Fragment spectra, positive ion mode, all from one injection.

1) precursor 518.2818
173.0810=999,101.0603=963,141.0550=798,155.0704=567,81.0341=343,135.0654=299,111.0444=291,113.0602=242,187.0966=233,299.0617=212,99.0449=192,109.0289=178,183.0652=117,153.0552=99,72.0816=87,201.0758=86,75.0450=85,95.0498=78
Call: Small ions: 75.0450 C3H7O2+, 72.0816 C4H10N+. RT 6.2 min.

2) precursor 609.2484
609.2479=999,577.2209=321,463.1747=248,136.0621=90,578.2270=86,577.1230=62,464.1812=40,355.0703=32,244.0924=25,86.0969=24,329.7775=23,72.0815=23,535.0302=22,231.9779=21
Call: Small ions: 86.0969 C5H12N+, 72.0815 C4H10N+. RT 6.3 min.

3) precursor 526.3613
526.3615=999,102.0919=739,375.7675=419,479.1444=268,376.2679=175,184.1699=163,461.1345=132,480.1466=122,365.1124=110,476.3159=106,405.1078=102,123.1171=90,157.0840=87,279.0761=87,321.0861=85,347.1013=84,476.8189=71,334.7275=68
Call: Small ions: 123.1171 C9H15+. RT 6.3 min.

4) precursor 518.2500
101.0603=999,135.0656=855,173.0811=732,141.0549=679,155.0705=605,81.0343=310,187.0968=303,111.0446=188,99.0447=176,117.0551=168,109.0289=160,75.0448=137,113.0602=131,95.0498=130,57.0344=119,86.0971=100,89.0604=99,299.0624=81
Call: Candidate ion formulas, none certain: C24H41NO9P+ 0.34. Small ions: 117.0551 C5H9O3+, 89.0604 C4H9O2+, 86.0971 C5H12N+, 81.0343 C5H5O+, 75.0448 C3H7O2+, 57.0344 C3H5O+. RT 6.3 min.

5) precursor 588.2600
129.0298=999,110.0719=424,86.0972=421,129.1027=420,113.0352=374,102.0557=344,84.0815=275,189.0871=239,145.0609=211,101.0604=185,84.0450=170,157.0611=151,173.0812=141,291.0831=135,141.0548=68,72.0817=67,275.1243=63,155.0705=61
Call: Small ions: 157.0611 C6H9N2O3+, 145.0609 C5H9N2O3+, 102.0557 C4H8NO2+, 86.0972 C5H12N+, 84.0815 C5H10N+, 84.0450 C4H6NO+, 72.0817 C4H10N+. Often a marker: 86.0972 (leucine or isoleucine immonium), 84.0815 (lysine or pipecolate immonium), 84.0450 (glutamate or glutamine fragment); isomers are possible. RT 6.3 min.

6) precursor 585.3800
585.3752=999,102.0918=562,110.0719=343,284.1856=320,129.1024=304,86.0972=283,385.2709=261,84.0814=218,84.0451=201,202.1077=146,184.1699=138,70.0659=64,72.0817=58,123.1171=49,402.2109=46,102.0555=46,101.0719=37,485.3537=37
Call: Small ions: 123.1171 C9H15+, 102.0555 C4H8NO2+, 101.0719 C4H9N2O+, 86.0972 C5H12N+, 84.0814 C5H10N+, 84.0451 C4H6NO+, 72.0817 C4H10N+, 70.0659 C4H8N+. Often a marker: 86.0972 (leucine or isoleucine immonium), 84.0814 (lysine or pipecolate immonium), 84.0451 (glutamate or glutamine fragment); isomers are possible. RT 6.4 min.

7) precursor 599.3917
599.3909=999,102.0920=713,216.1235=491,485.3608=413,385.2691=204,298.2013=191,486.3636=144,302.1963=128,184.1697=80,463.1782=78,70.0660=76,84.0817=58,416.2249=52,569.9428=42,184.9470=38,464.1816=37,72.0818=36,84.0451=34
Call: Small ions: 84.0817 C5H10N+, 72.0818 C4H10N+, 70.0660 C4H8N+. RT 6.5 min.

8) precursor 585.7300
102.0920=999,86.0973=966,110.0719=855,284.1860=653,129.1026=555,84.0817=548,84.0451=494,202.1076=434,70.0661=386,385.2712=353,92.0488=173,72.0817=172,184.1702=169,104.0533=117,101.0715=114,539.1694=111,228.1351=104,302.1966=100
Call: Small ions: 101.0715 C4H9N2O+, 86.0973 C5H12N+, 84.0817 C5H10N+, 84.0451 C4H6NO+, 72.0817 C4H10N+, 70.0661 C4H8N+. Often a marker: 86.0973 (leucine or isoleucine immonium), 84.0817 (lysine or pipecolate immonium), 84.0451 (glutamate or glutamine fragment); isomers are possible. RT 6.5 min.

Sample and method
Species: Nostoc punctiforme
MS platform: Q Exactive
Preparation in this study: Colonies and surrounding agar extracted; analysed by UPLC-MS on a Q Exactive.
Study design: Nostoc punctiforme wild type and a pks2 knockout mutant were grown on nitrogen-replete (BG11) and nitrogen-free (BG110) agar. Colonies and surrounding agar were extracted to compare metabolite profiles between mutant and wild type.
Extract: colony and surrounding agar
Strain: ATCC 29133 (PCC 73102)
Genotype: pks2 knockout
Data set: Nostoc punctiforme ATCC 29133
Accession: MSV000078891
